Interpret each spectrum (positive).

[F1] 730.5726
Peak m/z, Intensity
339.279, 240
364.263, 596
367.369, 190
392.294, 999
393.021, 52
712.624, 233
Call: Ion formula C41H81NO7P+; adduct and structure open. Class: Glycerophospholipids. This scan alone may not settle the call. Retention 3651 s.

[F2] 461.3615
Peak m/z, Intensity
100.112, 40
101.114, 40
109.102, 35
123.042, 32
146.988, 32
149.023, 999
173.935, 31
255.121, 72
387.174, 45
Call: Ion C29H49O4+, likely [M+H]+ of C29H48O4; structure open. Class: Benzene and substituted derivatives. Retention 3678 s.
Peak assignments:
- 149.023 = C8H5O3+
Ranked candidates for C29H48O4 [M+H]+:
- 0.16 1-O-decyl 2-O-undecyl benzene-1,2-dicarboxylate, CCCCCCCCCCCOC(=O)c1ccccc1C(=O)OCCCCCCCCCC
- 0.10 2-henicosoxycarbonylbenzoic acid, CCCCCCCCCCCCCCCCCCCCCOC(=O)c1ccccc1C(=O)O
- 0.03 2-O-heptan-2-yl 1-O-tetradecyl benzene-1,2-dicarboxylate, CCCCCCCCCCCCCCOC(=O)c1ccccc1C(=O)OC(C)CCCCC
- 0.71 something else

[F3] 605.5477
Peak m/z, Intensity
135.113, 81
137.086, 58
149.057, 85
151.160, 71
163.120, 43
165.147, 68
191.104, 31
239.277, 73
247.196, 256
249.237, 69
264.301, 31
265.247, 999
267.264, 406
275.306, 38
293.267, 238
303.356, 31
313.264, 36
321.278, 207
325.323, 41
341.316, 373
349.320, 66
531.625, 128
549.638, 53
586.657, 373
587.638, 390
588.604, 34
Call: Best ion formula, uncertain: C39H73O4+. This scan alone may not settle the call. Retention 3754 s.

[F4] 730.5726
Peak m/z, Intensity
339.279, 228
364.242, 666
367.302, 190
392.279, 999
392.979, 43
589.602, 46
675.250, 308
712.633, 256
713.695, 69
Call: Ion formula C41H81NO7P+; adduct and structure open. Class: Glycerophospholipids. This scan alone may not settle the call. Retention 3716 s.
Peak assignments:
- 392.279 = C23H38NO4+

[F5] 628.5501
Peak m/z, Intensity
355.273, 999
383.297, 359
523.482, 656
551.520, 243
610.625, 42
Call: Ion formula C37H74NO6+; adduct and structure open. Retention 3714 s.

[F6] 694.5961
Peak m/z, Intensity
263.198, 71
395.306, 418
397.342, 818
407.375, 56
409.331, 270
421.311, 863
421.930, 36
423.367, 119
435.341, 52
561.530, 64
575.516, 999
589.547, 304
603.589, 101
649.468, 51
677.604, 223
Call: Ion formula C42H80NO6+; adduct and structure open. This scan alone may not settle the call. Retention 3811 s.

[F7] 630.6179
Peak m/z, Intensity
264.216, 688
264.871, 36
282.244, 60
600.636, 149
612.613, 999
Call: Ion formula C42H80NO2+; adduct and structure open. This scan alone may not settle the call. Retention 3771 s.

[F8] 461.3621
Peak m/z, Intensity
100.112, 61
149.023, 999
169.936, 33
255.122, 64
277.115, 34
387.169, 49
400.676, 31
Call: [M+H]+ of C29H48O4; a weak lead is 1-O-decyl 2-O-(9-methyldecyl) benzene-1,2-dicarboxylate, CCCCCCCCCCOC(=O)c1ccccc1C(=O)OCCCCCCCCC(C)C or something close to it. Class: Benzene and substituted derivatives. This scan alone may not settle the call. Retention 3769 s.
Peak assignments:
- 149.023 = C8H5O3+
Ranked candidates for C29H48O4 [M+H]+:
- 0.22 1-O-decyl 2-O-undecyl benzene-1,2-dicarboxylate, CCCCCCCCCCCOC(=O)c1ccccc1C(=O)OCCCCCCCCCC
- 0.04 CCCCCCCCCCCCCCOC(=O)c1ccccc1C(=O)OC(C(C)C)C(C)C
- 0.03 2-O-heptan-2-yl 1-O-tetradecyl benzene-1,2-dicarboxylate, CCCCCCCCCCCCCCOC(=O)c1ccccc1C(=O)OC(C)CCCCC
- 0.03 1-O-decyl 2-O-(9-methyldecyl) benzene-1,2-dicarboxylate, CCCCCCCCCCOC(=O)c1ccccc1C(=O)OCCCCCCCCC(C)C
- 0.68 something else

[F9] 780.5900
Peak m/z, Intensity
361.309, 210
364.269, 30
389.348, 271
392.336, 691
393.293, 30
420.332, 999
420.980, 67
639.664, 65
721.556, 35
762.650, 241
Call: Best ion formula, uncertain: C45H83NO7P+. This scan alone may not settle the call. Retention 3664 s.

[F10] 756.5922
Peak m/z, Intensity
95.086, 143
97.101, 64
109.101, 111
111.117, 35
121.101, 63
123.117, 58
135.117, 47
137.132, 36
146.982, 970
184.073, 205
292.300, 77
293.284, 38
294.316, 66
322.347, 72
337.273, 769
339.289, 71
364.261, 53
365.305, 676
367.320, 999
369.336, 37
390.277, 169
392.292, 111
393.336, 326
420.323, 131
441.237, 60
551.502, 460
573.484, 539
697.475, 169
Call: Best ion formula, uncertain: C43H83NO7P+. Retention 3671 s.
Peak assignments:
- 95.086 = C7H11+
- 97.101 = C7H13+
- 109.101 = C8H13+
- 121.101 = C9H13+
- 123.117 = C9H15+
- 135.117 = C10H15+
- 184.073 = C5H15NO4P+
- 292.300 = C20H38N+
- 294.316 = C20H40N+
- 322.347 = C22H44N+
- 337.273 = C21H37O3+
- 339.289 = C21H39O3+
- 364.261 = C18H39NO4P+
- 365.305 = C23H41O3+
- 367.320 = C23H43O3+
- 390.277 = C20H41NO4P+
- 392.292 = C20H43NO4P+
- 393.336 = C25H45O3+
- 420.323 = C22H47NO4P+
- 551.502 = C35H67O4+

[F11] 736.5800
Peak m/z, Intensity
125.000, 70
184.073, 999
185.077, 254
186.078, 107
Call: A weak lead: PC O-32:0;O, C40H82NO8P, [M+H]+. Retention 3686 s.
Peak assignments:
- 125.000 = C2H6O4P+
- 184.073 = C5H15NO4P+

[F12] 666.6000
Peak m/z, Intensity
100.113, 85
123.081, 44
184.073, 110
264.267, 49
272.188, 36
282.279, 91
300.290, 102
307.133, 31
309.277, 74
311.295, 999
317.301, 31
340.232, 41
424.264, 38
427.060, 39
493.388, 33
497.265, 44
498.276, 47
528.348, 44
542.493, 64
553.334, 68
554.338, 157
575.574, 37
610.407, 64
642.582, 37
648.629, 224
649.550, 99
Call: Ion C41H80NO5+, likely [M+NH4]+ of C41H76O5; structure open. Class: Glycerolipids. This scan alone may not settle the call. Retention 3774 s.
Peak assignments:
- 123.081 = C8H11O+
- 184.073 = C9H12O4+•
- 264.267 = C18H34N+
- 282.279 = C18H36NO+
- 300.290 = C18H38NO2+
- 311.295 = C20H39O2+

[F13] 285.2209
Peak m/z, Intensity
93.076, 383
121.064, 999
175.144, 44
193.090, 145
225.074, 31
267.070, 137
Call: Ion formula C20H29O+; adduct and structure open. This scan alone may not settle the call. Retention 3792 s.

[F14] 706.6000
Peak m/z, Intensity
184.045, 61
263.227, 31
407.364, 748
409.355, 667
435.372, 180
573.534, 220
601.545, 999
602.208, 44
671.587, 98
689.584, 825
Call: Ion formula C43H80NO6+; adduct and structure open. Class: Glycerolipids. This scan alone may not settle the call. Retention 3766 s.
Peak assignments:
- 435.372 = C27H49NO3+•
- 601.545 = C39H71NO3+•

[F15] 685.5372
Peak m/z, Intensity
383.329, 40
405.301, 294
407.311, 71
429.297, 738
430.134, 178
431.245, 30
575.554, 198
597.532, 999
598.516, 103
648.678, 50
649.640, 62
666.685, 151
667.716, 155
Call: Ion formula C41H74NaO6+; adduct and structure open. This scan alone may not settle the call. Retention 3763 s.

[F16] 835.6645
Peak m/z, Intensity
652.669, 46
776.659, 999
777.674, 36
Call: Ion formula C47H93N2NaO6P+; adduct and structure open. This scan alone may not settle the call. Retention 3758 s.

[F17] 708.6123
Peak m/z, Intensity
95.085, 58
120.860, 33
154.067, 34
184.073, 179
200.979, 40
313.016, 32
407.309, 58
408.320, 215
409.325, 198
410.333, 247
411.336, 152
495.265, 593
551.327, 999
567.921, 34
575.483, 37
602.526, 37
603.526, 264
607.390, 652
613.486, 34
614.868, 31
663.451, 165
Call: Best ion formula, uncertain: C43H82NO6+. The call may need more than this one scan. Much of the strong signal is not assigned to this ion. Retention 3768 s.

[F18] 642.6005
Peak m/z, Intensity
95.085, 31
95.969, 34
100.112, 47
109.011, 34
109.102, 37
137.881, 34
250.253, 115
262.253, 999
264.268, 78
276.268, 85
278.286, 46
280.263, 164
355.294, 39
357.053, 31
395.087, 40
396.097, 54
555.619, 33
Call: Best ion formula, uncertain: C39H80NO5+. This scan alone may not settle the call. Retention 3750 s.
Peak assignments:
- 100.112 = C6H14N+
- 250.253 = C17H32N+
- 262.253 = C18H32N+
- 264.268 = C18H34N+
- 276.268 = C19H34N+
- 280.263 = C18H34NO+

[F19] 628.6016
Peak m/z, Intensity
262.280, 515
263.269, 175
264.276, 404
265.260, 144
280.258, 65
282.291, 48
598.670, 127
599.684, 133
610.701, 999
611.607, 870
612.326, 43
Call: Ion formula C42H78NO2+; adduct and structure open. This scan alone may not settle the call. Much of the strong signal is not assigned to this ion. Retention 3662 s.

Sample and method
Source: Mus musculus
Instrument: LTQ Orbitrap Velos
Study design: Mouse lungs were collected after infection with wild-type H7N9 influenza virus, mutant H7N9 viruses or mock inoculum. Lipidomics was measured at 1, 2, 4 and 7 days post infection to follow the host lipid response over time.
Time: 2 days
Material: lung
Method: lipidomics LC-MS/MS positive mode, LTQ Orbitrap Velos
Dataset: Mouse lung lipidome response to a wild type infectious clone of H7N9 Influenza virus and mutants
